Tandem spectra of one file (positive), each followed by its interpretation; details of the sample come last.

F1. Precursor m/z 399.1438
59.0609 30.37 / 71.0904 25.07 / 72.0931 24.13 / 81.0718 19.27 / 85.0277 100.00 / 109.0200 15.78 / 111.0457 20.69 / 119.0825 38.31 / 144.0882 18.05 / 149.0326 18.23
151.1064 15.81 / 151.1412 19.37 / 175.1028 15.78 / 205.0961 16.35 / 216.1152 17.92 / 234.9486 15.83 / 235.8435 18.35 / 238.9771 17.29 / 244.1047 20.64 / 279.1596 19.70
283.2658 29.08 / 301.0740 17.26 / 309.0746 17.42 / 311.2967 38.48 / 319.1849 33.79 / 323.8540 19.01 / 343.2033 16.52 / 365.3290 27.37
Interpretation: Ion formula probably C22H23O7+. Much of the strong signal is not assigned to this ion. It comes off at 773 s.

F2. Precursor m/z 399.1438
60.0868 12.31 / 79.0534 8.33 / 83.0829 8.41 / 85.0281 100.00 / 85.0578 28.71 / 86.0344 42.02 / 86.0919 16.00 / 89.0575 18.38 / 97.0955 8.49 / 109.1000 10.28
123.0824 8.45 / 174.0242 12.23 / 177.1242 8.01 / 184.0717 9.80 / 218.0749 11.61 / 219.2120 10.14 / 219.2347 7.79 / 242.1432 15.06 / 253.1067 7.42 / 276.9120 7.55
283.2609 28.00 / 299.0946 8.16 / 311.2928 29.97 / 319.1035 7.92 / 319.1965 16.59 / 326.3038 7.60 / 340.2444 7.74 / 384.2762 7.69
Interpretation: Ion formula probably C22H23O7+. It comes off at 759 s.

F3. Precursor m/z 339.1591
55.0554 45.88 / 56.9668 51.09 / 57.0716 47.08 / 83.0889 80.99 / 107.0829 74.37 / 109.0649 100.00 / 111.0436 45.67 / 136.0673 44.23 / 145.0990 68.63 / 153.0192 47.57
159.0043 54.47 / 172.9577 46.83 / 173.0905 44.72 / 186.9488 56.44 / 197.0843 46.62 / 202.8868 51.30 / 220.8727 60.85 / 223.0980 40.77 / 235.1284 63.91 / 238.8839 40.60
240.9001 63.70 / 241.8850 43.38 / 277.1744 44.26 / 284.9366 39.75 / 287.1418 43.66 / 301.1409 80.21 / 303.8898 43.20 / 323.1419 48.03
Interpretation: Ion formula probably C21H23O4+. Much of the strong signal is not assigned to this ion. It comes off at 746 s.

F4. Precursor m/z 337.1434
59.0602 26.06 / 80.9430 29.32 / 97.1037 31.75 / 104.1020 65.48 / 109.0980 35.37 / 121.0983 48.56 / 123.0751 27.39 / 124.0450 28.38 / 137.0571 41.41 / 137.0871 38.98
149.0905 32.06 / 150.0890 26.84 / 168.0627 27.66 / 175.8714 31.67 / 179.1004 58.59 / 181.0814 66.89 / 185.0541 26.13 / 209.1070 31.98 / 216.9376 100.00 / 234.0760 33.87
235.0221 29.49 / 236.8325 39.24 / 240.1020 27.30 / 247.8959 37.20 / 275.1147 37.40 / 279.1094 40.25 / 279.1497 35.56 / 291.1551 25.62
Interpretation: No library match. No confident formula. Small ions: 59.0602 C2H7N2+. It comes off at 761 s.

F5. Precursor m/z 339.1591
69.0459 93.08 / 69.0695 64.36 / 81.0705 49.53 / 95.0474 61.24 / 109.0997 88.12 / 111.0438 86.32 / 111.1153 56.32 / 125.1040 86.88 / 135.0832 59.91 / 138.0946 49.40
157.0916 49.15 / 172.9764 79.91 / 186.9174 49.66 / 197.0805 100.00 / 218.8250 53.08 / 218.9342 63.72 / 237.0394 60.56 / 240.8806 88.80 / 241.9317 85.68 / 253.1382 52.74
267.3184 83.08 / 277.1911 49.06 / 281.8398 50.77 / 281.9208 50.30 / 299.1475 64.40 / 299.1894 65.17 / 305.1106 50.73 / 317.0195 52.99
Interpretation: Ion formula probably C21H23O4+. Much of the strong signal is not assigned to this ion. It comes off at 735 s.

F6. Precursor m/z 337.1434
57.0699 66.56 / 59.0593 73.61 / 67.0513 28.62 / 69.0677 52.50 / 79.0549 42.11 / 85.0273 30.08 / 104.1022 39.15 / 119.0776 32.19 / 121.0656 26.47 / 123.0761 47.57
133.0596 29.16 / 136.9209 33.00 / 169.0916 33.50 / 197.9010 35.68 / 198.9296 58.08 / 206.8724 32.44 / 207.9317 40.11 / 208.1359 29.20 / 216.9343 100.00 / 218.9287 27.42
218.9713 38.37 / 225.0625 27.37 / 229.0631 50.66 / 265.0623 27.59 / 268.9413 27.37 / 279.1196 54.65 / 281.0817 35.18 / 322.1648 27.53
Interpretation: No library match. No confident formula. Small ions: 79.0549 C6H7+, 59.0593 C2H7N2+, 57.0699 C4H9+. It comes off at 750 s.

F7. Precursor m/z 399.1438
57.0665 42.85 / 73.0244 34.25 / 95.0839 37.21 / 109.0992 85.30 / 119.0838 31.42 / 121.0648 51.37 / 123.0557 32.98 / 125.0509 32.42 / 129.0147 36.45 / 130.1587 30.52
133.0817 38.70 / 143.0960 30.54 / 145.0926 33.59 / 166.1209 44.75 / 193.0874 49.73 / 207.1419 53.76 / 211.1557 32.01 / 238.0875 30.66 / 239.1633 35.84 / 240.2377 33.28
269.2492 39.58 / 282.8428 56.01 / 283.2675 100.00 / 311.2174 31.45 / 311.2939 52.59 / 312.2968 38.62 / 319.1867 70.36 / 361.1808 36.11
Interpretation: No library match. No confident formula. Mass differences fit SO3 to 319.1867. Small ions: 130.1587 C8H20N+, 121.0648 C8H9O+. It comes off at 730 s.

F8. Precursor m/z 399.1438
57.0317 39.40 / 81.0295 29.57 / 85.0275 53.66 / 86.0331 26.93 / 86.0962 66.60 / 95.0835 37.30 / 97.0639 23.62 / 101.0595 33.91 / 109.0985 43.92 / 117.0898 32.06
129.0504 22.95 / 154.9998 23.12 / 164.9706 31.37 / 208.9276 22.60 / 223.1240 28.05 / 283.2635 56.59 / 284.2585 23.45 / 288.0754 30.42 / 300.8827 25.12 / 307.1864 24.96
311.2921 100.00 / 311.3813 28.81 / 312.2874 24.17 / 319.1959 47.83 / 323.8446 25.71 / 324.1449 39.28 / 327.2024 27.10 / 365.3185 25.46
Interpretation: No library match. No confident formula. Small ions: 86.0962 C5H12N+, 85.0275 C4H5O2+. Often a marker: 86.0962 (leucine or isoleucine immonium); isomers are possible. It comes off at 734 s.

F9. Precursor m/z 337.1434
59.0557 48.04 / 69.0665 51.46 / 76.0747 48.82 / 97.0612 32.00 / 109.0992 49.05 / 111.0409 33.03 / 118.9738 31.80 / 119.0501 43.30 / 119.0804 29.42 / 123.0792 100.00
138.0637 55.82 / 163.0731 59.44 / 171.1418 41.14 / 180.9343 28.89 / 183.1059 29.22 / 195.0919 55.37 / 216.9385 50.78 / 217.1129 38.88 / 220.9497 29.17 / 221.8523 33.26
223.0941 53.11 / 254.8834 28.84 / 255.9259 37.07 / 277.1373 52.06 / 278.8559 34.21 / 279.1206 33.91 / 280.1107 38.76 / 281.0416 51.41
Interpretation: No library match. No confident formula. Small ions: 119.0804 C4H11N2O2+, 76.0747 C3H10NO+. It comes off at 729 s.

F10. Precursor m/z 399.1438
57.0692 21.33 [C4H9+] / 60.0818 18.60 / 69.0694 6.81 [C5H9+] / 81.0690 16.63 [C6H9+] / 85.0272 100.00 [C4H5O2+] / 86.0288 7.63 / 86.0955 8.58 / 98.1018 6.61 / 109.1000 6.59 [C8H13+] / 111.0803 6.67 [C7H11O+]
121.1041 7.38 / 123.0795 10.84 / 126.0656 9.28 / 141.0900 6.78 [C8H13O2+] / 155.1410 7.14 / 184.0625 10.35 / 185.0809 6.70 [C9H13O4+] / 198.1802 7.97 / 203.1357 6.71 / 214.1136 8.87
215.1355 9.24 / 283.2643 19.32 / 297.1012 6.87 / 300.8704 10.97 / 311.2886 16.02 / 340.2625 10.08 / 354.1614 8.06 / 365.3226 6.97
Interpretation: Ion formula probably C22H23O7+. It comes off at 755 s.

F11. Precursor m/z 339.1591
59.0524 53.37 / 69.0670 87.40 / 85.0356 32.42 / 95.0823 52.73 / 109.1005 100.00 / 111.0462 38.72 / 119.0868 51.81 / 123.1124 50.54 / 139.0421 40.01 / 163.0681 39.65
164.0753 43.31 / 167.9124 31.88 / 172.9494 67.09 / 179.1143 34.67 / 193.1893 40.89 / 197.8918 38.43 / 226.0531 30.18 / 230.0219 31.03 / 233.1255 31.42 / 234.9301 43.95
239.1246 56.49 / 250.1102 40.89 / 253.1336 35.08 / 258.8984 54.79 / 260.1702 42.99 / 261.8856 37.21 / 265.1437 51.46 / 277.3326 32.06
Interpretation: Ion formula probably C21H23O4+. Much of the strong signal is not assigned to this ion. It comes off at 728 s.

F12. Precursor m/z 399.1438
57.0679 4.79 / 58.0738 6.46 / 59.0586 13.94 / 60.0812 5.70 / 81.0689 6.52 [C6H9+] / 83.0867 11.41 / 85.0289 100.00 [C4H5O2+] / 85.1128 5.55 / 86.0301 28.59 / 86.0623 8.25
89.0615 4.80 / 97.0988 4.25 / 119.0815 4.45 / 123.0971 4.22 / 131.0842 6.16 [C10H11+] / 153.1270 4.63 [C10H17O+] / 154.1258 5.67 / 165.1566 5.97 / 199.1503 6.05 / 215.0605 4.15
241.1885 4.28 / 269.1242 5.25 / 283.2640 16.03 / 309.2611 4.53 / 311.2963 13.02 / 341.2596 5.23 / 359.2488 5.48 / 366.3217 4.46
Interpretation: Ion formula probably C22H23O7+. It comes off at 751 s.

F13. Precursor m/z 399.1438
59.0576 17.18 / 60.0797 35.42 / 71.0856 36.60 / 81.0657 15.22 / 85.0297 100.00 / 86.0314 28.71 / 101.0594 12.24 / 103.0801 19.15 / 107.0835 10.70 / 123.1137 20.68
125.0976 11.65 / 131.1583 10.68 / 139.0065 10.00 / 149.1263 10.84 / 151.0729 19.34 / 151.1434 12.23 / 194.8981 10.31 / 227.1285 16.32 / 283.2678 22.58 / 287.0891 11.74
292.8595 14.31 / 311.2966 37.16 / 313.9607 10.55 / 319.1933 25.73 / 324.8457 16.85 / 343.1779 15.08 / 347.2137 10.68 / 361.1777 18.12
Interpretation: Ion formula probably C22H23O7+. A better scan would help confirm this. Much of the strong signal is not assigned to this ion. It comes off at 741 s.

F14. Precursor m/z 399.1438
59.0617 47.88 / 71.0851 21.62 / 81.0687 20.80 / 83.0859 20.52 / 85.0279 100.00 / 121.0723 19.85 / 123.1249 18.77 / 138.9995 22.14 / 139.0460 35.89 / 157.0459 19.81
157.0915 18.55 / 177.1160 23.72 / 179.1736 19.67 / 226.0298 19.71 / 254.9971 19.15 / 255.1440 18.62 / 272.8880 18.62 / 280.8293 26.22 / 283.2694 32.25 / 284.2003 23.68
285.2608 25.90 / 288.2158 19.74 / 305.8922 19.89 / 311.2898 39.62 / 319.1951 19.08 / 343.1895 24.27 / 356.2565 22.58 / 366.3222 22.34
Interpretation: Ion formula probably C22H23O7+. Much of the strong signal is not assigned to this ion. It comes off at 769 s.

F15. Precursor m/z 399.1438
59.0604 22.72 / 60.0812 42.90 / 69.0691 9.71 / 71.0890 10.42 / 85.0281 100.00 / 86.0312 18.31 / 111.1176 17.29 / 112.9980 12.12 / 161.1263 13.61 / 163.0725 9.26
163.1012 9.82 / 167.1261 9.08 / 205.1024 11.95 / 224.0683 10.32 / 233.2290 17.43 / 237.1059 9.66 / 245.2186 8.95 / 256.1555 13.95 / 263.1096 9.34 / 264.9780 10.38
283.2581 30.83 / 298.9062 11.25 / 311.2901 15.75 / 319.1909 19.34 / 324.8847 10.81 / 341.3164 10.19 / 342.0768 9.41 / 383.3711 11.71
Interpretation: Ion formula probably C22H23O7+. Much of the strong signal is not assigned to this ion. It comes off at 762 s.

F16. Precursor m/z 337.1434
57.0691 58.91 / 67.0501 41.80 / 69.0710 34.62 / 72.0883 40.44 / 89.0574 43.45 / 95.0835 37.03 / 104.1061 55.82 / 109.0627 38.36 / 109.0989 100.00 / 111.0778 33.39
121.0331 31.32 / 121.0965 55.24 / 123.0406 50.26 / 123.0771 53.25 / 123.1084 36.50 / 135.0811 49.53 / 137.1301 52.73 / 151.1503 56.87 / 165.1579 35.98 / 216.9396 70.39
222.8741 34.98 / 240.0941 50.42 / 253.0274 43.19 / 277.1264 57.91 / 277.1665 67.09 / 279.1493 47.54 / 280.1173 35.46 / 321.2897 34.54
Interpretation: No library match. No confident formula. Small ions: 121.0965 C4H13N2O2+, 104.1061 C5H14NO+, 57.0691 C4H9+. Often a marker: 104.1061 (choline); isomers are possible. It comes off at 765 s.

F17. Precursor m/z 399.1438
55.0529 9.60 / 57.0677 16.72 / 60.0803 15.39 / 69.0676 5.28 / 85.0284 100.00 [C4H5O2+] / 85.1116 5.22 / 86.0317 24.33 / 89.0632 7.80 / 93.0751 5.18 / 103.9559 6.46
109.1000 12.27 [C8H13+] / 111.1115 6.81 / 125.1363 5.30 / 135.1183 5.92 / 144.1009 7.39 / 149.1324 5.56 [C11H17+] / 157.0492 6.46 [C7H9O4+] / 159.0666 6.84 / 159.1198 5.63 / 199.1076 6.79
220.2149 8.40 / 271.8572 5.37 / 283.2580 15.26 / 286.1762 6.34 / 311.2919 15.92 / 339.1985 5.96 / 340.2422 5.74 / 365.3165 5.74
Interpretation: Ion formula probably C22H23O7+. It comes off at 748 s.

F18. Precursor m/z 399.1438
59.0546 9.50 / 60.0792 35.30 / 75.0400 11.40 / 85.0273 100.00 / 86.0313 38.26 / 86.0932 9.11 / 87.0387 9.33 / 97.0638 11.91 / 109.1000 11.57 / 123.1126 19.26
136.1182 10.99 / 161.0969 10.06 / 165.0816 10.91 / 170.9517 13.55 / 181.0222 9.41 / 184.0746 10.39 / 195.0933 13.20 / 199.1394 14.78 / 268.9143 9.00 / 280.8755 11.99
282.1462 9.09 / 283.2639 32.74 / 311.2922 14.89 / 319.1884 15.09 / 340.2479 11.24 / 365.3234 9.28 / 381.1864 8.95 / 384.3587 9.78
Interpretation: Ion formula probably C22H23O7+. Much of the strong signal is not assigned to this ion. It comes off at 744 s.

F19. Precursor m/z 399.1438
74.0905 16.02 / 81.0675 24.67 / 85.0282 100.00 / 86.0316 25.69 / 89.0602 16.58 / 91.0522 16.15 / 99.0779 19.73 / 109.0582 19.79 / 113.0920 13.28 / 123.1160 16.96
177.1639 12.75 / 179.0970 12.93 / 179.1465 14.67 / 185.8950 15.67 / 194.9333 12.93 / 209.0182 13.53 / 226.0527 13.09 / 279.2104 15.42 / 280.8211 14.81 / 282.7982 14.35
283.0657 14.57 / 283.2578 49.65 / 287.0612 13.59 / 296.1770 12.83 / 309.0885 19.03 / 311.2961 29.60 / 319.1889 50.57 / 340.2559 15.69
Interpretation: Ion formula probably C22H23O7+. Much of the strong signal is not assigned to this ion. It comes off at 737 s.

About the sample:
Organism: Homo sapiens
Acquired on: 6520 Quadrupole Time-of-Flight LC/MS
Study design: In vitro metabolism of curcumin by human liver microsomes, analysed by LC-MS to detect curcumin metabolites.
Preparation in this study: Curcumin incubated with human liver microsomes in vitro; analysed by LC-QTOF MS on an Agilent 6520.
This injection: setting: in vitro incubation; treatment: curcumin; material: human liver microsomes
Title: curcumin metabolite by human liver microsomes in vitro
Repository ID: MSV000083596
